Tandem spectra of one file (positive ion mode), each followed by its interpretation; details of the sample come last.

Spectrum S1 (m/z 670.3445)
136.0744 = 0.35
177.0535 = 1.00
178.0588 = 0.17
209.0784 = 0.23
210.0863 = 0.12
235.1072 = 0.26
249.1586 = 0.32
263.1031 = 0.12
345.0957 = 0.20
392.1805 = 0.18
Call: Likely formula C34H47N5O9 ([M+H]+, ion C34H48N5O9+). A better scan would help confirm this. RT 4.0 min.
Peak assignments: 136.0744: C8H10NO+ | 177.0535: C10H9O3+ | 210.0863: C9H12N3O3+ | 235.1072: C12H15N2O3+ | 249.1586: C14H21N2O2+ | 263.1031: C16H13N3O+• | 392.1805: C19H26N3O6+

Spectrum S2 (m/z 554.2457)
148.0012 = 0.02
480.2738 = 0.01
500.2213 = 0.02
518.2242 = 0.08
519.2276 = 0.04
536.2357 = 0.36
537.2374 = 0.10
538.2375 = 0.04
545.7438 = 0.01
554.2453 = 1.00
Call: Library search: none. Formula candidates: C27H35F3N3O6+, score 0.11. Precursor loses 2 H2O to 518.2242. RT 4.1 min.

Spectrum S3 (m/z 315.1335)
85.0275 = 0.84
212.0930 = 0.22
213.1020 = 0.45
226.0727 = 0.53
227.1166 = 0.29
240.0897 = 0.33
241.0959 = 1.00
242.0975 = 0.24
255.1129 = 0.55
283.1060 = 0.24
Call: Likely formula C17H18N2O4 ([M+H]+, ion C17H19N2O4+). RT 4.3 min.
Peak assignments: 85.0275: C4H5O2+ | 212.0930: C13H12N2O+• | 213.1020: C13H13N2O+ (loss of C4H6O3) | 226.0727: C13H10N2O2+• | 227.1166: C14H15N2O+ (loss of C3H4O3) | 241.0959: C14H13N2O2+ (loss of C3H6O2) | 283.1060: C16H15N2O3+ (loss of CH4O)

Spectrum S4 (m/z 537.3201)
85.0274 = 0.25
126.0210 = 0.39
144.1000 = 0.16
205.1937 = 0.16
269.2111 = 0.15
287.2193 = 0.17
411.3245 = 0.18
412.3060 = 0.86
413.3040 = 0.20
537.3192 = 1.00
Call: Likely formula C25H48N2O8S ([M+H]+, ion C25H49N2O8S+). RT 4.6 min.
Structure candidates for C25H48N2O8S [M+H]+, most likely first: C[N+](C)(C)CC(CC(=O)[O-])OC(=O)CCCCCCCCCCCCCCC(=O)NCCS(=O)(=O)O (in silico) (0.22) | other (0.78)
Peak assignments: 85.0274: C4H5O2+ | 126.0210: C2H8NO3S+ | 205.1937: C15H25+ | 269.2111: C16H29O3+ | 287.2193: C16H31O4+ | 413.3040: C24H45O3S+ (loss of CH4N2O5) | 537.3192: C25H49N2O8S+ precursor

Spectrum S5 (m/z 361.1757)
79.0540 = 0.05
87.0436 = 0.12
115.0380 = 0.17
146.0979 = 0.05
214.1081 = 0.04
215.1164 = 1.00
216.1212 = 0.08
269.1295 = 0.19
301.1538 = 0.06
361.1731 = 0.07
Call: Ion formula probably C19H25N2O5+. RT 4.6 min.
Peak assignments: 79.0540: C6H7+ | 87.0436: C4H7O2+ | 115.0380: C5H7O3+ | 215.1164: C13H15N2O+ (loss of C6H10O4) | 301.1538: C17H21N2O3+ (loss of C2H4O2) | 361.1731: C19H25N2O5+ precursor

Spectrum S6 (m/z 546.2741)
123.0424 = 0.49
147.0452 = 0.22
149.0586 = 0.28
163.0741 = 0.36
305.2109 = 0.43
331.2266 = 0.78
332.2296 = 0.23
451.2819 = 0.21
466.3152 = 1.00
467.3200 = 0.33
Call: Likely formula C26H43NO9S ([M+H]+, ion C26H44NO9S+). A better scan would help confirm this. RT 5.0 min.
Structure candidates for C26H43NO9S [M+H]+, most likely first: C[N+](C)(C)CC(CC(=O)[O-])OC(=O)CCCCCCCCCCCCc1cc(O)cc(OS(=O)(=O)O)c1 (in silico) (0.16) | other (0.84)
Peak assignments: 123.0424: C7H7O2+ | 149.0586: C9H9O2+ | 163.0741: C10H11O2+ | 466.3152: C26H44NO6+ (loss of SO3)

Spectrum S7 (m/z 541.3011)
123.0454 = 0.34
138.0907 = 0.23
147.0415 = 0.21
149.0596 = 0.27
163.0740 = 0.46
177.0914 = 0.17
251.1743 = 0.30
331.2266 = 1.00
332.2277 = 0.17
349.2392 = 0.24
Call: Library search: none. Formula: undetermined. By mass alone: 138.0907 C8H12NO+. RT 5.0 min.

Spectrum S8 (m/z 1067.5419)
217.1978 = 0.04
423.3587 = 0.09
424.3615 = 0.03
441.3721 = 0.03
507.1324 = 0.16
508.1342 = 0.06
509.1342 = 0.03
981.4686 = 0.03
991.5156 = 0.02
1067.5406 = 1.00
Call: Likely formula C52H84O21 ([M+Na]+, ion C52H84NaO21+). This ion alone may not settle the call. RT 5.3 min.
Peak assignments: 441.3721: C30H49O2+ | 1067.5406: C52H84NaO21+ precursor

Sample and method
Organism or sample type: Mus musculus
MS platform: maXis
This injection: treatment: Salmonella infection; method: C18 reverse phase, positive ESI, Bruker maXis Impact; health: healthy; sex: male; extract: 50% methanol; time: day 0; material: feces
Data set: SEED - Mouse Fecal Samples
Keywords: mouse, fecal, CMI, SEED
Repository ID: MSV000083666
